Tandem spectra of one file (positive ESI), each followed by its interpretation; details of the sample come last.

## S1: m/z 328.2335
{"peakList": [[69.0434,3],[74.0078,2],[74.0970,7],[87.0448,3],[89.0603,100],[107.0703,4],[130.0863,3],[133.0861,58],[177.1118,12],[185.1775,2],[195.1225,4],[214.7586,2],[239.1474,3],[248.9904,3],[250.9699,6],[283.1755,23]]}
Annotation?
Tentatively CCOCCOCCOCCOCCOCCOCCO (C14H30O7, [M+NH4]+). Class: Organooxygen compounds. Retention 2.2 min.
Possible structures for C14H30O7 [M+NH4]+ (probability): CCOCCOCCOCCOCCOCCOCCO 0.61 | something else 0.39
Peaks: 283.1755 C12H27O7+ | 177.1118 C8H17O4+ | 133.0861 C6H13O3+ | 89.0603 C4H9O2+

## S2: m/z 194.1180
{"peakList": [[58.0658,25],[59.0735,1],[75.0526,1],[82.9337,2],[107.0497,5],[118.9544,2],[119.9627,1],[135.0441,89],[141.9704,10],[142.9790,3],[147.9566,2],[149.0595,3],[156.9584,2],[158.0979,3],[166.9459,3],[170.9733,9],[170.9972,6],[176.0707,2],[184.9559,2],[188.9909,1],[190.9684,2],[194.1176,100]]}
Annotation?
Ion C11H16NO2+, likely [M+H]+ of C11H15NO2; structure open. This scan alone may not settle the call. Retention 1.9 min.
Peaks: 194.1176 precursor | 135.0441 C8H7O2+ | 107.0497 C7H7O+ | 58.0658 C3H8N+

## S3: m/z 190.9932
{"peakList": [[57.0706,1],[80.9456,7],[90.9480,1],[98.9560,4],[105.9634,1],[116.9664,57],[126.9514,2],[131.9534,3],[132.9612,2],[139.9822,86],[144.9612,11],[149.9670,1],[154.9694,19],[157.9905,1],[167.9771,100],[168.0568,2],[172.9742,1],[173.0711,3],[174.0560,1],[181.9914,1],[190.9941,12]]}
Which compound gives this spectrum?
Reads as inorganic or metal-containing ion. Retention 2.2 min.

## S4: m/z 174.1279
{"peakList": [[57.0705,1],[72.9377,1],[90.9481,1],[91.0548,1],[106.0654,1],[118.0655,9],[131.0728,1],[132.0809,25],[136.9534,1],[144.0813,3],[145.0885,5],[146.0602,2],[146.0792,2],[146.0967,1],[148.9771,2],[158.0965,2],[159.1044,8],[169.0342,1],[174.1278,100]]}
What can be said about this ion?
[M+H]+ of C12H15N; probably 2,2,4-Trimethyl-1,2-dihydroquinoline, CC1=CC(C)(C)Nc2ccccc21 or a near isomer. Class: Quinolines and derivatives. Retention 2.3 min.
Possible structures for C12H15N [M+H]+ (probability): 2,2,4-Trimethyl-1,2-dihydroquinoline, CC1=CC(C)(C)Nc2ccccc21 0.43 | something else 0.57
Peaks: 174.1278 precursor | 159.1044 C11H13N+• | 158.0965 C11H12N+ | 146.0967 C10H12N+ | 145.0885 C10H11N+• | 144.0813 C10H10N+ | 132.0809 C9H10N+ | 118.0655 C8H8N+ | 106.0654 C7H8N+ | 91.0548 C7H7+ | 57.0705 C4H9+

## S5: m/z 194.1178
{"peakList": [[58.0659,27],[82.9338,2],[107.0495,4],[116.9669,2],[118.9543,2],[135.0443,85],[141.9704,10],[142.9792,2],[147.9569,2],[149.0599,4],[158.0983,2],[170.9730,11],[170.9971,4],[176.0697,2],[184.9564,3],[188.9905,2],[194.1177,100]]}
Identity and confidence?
Ion C11H16NO2+, likely [M+H]+ of C11H15NO2; structure open. This scan alone may not settle the call. Retention 2.3 min.
Possible structures for C11H15NO2 [M+H]+ (probability): Butyl 4-aminobenzoate, CCCCOC(=O)c1ccc(N)cc1 0.15 | something else 0.85
Peaks: 194.1177 precursor | 149.0599 C9H9O2+ | 135.0443 C8H7O2+ | 107.0495 C7H7O+ | 58.0659 C3H8N+

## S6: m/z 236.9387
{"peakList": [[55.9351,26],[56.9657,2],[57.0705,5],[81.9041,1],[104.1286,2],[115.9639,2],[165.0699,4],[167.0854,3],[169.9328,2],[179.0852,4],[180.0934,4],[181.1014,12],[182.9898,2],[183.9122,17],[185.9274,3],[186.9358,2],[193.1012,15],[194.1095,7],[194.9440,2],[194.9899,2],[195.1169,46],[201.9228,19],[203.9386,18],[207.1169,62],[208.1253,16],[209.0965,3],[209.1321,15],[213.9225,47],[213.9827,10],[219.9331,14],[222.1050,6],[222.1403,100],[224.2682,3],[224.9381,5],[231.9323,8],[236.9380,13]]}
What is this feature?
Reads as inorganic or metal-containing ion. This scan alone may not settle the call. Retention 2.0 min.

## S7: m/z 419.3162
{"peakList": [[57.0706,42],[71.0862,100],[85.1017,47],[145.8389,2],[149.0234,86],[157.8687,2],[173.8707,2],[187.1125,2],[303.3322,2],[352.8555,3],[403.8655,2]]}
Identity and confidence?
Ion C26H43O4+, likely [M+H]+ of C26H42O4; structure open. Class: Benzene and substituted derivatives. Retention 2.0 min.
Possible structures for C26H42O4 [M+H]+ (probability): Diisononyl phthalate, CC(C)CCCCCCOC(=O)c1ccccc1C(=O)OCCCCCCC(C)C 0.30 | Bis(3,5,5-trimethylhexyl) phthalate, CC(CCOC(=O)c1ccccc1C(=O)OCCC(C)CC(C)(C)C)CC(C)(C)C 0.05 | bis(2,4-dimethylheptyl) benzene-1,2-dicarboxylate, CCCC(C)CC(C)COC(=O)c1ccccc1C(=O)OCC(C)CC(C)CCC 0.03 | something else 0.62
Peaks: 149.0234 C8H5O3+ | 85.1017 C6H13+ | 71.0862 C5H11+ | 57.0706 C4H9+

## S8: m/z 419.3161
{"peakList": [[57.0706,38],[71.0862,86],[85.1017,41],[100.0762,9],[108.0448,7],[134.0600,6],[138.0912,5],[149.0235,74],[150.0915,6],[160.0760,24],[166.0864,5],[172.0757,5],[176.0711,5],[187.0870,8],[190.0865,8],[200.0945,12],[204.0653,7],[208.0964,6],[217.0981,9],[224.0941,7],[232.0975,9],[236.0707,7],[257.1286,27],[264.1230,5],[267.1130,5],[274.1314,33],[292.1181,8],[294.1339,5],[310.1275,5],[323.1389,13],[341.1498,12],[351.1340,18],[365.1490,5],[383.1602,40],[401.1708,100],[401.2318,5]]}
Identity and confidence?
Ion C26H43O4+, likely [M+H]+ of C26H42O4; structure open. Some main peaks are unassigned, so the spectrum may be mixed. Retention 2.3 min.

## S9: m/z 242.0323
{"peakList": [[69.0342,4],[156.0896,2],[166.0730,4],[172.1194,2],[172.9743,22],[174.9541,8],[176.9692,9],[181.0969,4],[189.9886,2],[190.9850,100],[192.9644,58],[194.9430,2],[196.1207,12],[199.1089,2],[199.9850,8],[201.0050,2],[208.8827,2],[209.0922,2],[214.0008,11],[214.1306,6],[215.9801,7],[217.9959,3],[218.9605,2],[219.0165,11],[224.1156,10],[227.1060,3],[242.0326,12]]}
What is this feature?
Reads as inorganic or metal-containing ion. Retention 2.0 min.

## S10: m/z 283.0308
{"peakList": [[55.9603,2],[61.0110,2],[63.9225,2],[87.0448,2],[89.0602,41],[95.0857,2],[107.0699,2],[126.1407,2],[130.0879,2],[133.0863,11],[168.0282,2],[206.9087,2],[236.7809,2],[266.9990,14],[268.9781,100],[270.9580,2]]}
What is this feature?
Reads as inorganic or metal-containing ion. This scan alone may not settle the call. Retention 1.9 min.

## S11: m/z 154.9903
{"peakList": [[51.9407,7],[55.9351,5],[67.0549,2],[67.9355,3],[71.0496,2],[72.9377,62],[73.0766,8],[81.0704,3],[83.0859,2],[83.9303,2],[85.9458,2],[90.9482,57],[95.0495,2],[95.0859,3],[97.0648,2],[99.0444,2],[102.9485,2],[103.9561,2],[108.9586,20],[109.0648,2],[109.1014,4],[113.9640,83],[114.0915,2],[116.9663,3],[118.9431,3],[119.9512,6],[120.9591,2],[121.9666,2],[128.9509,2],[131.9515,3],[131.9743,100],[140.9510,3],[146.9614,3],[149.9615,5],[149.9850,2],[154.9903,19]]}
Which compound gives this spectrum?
Reads as inorganic or metal-containing ion. Retention 2.0 min.

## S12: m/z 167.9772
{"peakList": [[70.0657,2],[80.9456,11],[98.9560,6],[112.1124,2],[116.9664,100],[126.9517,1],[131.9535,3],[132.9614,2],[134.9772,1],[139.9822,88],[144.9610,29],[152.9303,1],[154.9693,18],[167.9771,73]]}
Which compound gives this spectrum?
Reads as inorganic or metal-containing ion. Retention 1.8 min.

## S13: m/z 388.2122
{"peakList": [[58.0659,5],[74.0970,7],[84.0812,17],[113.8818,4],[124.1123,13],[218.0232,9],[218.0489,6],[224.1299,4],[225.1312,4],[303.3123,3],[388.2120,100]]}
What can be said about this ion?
Ion formula probably C22H30NO5+. This scan alone may not settle the call. Retention 2.1 min.
Peaks: 388.2120 precursor | 124.1123 C8H14N+ | 84.0812 C5H10N+ | 74.0970 C4H12N+ | 58.0659 C3H8N+

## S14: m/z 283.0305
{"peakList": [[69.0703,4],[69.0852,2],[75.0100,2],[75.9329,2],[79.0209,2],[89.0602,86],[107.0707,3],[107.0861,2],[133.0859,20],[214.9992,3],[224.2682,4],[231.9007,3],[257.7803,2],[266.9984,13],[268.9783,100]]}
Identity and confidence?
Reads as inorganic or metal-containing ion. This scan alone may not settle the call. Retention 2.2 min.

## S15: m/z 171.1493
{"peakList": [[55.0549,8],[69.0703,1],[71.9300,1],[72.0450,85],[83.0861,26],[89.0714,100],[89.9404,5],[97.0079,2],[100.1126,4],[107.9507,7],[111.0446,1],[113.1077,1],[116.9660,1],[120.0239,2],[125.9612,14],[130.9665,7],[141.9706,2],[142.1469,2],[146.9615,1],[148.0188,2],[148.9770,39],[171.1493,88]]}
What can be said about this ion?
Ion C9H19N2O+, likely [M+H]+ of C9H18N2O; structure open. Retention 2.2 min.
Possible structures for C9H18N2O [M+H]+ (probability): 3-Cyclohexyl-1,1-dimethylurea, CN(C)C(=O)NC1CCCCC1 0.49 | something else 0.51
Peaks: 171.1493 precursor | 100.1126 C6H14N+ | 89.0714 C3H9N2O+ | 83.0861 C6H11+ | 72.0450 C3H6NO+ | 55.0549 C4H7+

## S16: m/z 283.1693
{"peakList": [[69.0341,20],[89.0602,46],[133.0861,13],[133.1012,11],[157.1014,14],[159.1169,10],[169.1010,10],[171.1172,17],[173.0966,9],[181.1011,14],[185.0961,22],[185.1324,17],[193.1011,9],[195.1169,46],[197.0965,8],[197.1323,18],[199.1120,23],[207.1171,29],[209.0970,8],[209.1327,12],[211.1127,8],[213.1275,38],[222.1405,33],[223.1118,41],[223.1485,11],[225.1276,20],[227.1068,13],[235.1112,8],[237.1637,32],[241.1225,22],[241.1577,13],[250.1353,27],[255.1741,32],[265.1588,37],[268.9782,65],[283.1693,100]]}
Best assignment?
Composition C19H23O2+; not identified further. Retention 2.1 min.
Peaks: 283.1693 precursor | 265.1588 C19H21O+ | 255.1741 C18H23O+ | 250.1353 C18H18O+• | 241.1225 C16H17O2+ | 237.1637 C18H21+ | 235.1112 C17H15O+ | 227.1068 C15H15O2+ | 225.1276 C16H17O+ | 223.1485 C17H19+ | 223.1118 C16H15O+ | 222.1405 C17H18+• | 213.1275 C15H17O+ | 211.1127 C15H15O+ | 209.1327 C16H17+ | 209.0970 C15H13O+ | 207.1171 C16H15+ | 199.1120 C14H15O+ | 197.1323 C15H17+ | 197.0965 C14H13O+ | 195.1169 C15H15+ | 193.1011 C15H13+ | 185.1324 C14H17+ | 185.0961 C13H13O+ | 181.1011 C14H13+ | 173.0966 C12H13O+ | 171.1172 C13H15+ | 169.1010 C13H13+ | 159.1169 C12H15+ | 157.1014 C12H13+ | 133.1012 C10H13+ | 69.0341 C4H5O+

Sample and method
Instrument: Q Exactive HF
Preparation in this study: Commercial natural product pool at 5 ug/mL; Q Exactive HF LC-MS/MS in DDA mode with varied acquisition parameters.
This injection: dose: 5 ug/mL; method: DDA, AGC target 5E6; material: commercial natural products pool
Dataset: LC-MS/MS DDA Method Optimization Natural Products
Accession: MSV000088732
